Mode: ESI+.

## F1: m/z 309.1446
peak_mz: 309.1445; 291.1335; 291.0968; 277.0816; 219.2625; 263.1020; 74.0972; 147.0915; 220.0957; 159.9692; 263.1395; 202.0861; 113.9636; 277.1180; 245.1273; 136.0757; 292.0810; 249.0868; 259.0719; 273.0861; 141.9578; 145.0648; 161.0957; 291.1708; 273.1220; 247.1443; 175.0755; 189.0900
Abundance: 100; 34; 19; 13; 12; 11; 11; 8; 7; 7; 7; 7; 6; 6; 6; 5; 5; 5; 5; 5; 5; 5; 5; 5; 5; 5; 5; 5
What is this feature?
C15H21N2O5+; most likely C15H20N2O5 as [M+H]+. No structure assigned. Elutes at 91 s.

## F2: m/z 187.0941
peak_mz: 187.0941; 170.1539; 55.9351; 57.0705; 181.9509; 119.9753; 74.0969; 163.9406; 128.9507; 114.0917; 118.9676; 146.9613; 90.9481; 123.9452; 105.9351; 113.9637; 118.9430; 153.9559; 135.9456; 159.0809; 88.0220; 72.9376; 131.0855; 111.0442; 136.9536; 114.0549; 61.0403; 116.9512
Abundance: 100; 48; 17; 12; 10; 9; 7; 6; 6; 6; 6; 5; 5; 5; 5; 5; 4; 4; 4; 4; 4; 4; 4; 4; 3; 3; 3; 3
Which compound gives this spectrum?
The ion is C7H16NaO4+. This ion alone may not settle the call. Elutes at 93 s.

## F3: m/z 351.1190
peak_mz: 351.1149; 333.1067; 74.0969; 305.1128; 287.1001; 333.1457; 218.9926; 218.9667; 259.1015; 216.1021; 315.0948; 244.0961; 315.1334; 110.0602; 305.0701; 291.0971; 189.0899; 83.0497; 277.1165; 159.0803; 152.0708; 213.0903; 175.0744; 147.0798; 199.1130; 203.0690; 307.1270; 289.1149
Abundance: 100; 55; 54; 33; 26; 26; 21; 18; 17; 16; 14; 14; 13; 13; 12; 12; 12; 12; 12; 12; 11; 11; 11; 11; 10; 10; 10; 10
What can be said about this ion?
Small ions: 152.0708 C8H10NO2+, 110.0602 C6H8NO+, 83.0497 C5H7O+, 74.0969 C4H12N+. No confident formula. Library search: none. Elutes at 90 s.

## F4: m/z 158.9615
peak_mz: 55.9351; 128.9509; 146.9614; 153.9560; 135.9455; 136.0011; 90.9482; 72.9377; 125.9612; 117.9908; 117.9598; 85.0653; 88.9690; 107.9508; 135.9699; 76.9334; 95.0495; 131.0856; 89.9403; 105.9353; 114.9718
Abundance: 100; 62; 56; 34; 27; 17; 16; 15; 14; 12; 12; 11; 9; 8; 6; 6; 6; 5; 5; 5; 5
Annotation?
Likely inorganic or metal-containing ion. Estimated probability 0.80. Elutes at 91 s.

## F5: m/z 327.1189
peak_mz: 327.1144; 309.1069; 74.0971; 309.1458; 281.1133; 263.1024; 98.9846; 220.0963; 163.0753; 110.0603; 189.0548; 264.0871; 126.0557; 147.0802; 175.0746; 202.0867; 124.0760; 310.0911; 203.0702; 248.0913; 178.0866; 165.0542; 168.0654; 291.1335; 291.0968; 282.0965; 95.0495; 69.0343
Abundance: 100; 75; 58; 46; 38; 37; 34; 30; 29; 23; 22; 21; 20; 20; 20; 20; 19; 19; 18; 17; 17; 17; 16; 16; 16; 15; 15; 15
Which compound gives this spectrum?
Losses from the precursor: CH2O2 to 281.1133, CH2O2 + H2O to 263.1024. Small ions: 126.0557 C6H8NO2+, 124.0760 C7H10NO+, 110.0603 C6H8NO+, 95.0495 C6H7O+, 74.0971 C4H12N+. No confident formula. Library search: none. Elutes at 88 s.

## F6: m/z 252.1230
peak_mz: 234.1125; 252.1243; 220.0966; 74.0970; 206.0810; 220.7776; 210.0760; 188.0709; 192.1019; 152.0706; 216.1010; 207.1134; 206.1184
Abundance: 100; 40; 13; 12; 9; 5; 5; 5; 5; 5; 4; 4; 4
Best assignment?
C13H18NO4+; most likely C13H17NO4 as [M+H]+. No structure assigned. Estimated probability 0.90. Elutes at 94 s.
Peak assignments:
252.1243 precursor
234.1125 C13H16NO3+
220.0966 C12H14NO3+
210.0760 C10H12NO4+
206.1184 C12H16NO2+
206.0810 C11H12NO3+
192.1019 C11H14NO2+
188.0709 C11H10NO2+
152.0706 C8H10NO2+
74.0970 C4H12N+

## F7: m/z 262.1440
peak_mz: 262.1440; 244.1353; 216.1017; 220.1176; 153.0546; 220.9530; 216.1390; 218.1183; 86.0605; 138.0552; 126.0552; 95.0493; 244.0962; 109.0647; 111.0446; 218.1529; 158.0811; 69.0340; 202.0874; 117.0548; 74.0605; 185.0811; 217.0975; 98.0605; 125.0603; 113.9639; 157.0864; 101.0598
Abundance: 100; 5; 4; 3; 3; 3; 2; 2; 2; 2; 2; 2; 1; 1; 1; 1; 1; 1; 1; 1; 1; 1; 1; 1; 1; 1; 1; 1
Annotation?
The ion is C15H20NO3+. Estimated probability 0.97. Elutes at 89 s.
Peak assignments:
262.1440 precursor
218.1183 C13H16NO2+
216.1390 C14H18NO+
216.1017 C13H14NO2+
202.0874 C12H12NO2+
158.0811 C7H12NO3+
157.0864 C8H13O3+
153.0546 C8H9O3+
138.0552 C7H8NO2+
126.0552 C6H8NO2+
125.0603 C7H9O2+
117.0548 C5H9O3+
111.0446 C6H7O2+
109.0647 C7H9O+
101.0598 C5H9O2+
98.0605 C5H8NO+
95.0493 C6H7O+
86.0605 C4H8NO+
74.0605 C3H8NO+
69.0340 C4H5O+

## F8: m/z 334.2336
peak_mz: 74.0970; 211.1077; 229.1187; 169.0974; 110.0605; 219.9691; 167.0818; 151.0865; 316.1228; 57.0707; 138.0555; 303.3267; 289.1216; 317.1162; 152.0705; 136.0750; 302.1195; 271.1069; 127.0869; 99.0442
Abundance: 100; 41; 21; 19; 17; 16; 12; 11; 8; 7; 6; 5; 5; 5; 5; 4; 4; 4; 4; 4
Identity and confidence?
Small ions: 110.0605 C6H8NO+, 74.0970 C4H12N+. No confident formula. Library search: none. Elutes at 93 s.

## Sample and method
Source given for the study: environmental samples
Mass spectrometer: Q Exactive
Sample: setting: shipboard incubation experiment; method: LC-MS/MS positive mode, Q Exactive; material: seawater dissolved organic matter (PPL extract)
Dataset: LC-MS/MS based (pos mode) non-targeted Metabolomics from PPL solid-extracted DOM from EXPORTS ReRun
Keywords: dom, EXPORTS, Marine Metabolomics
Accession: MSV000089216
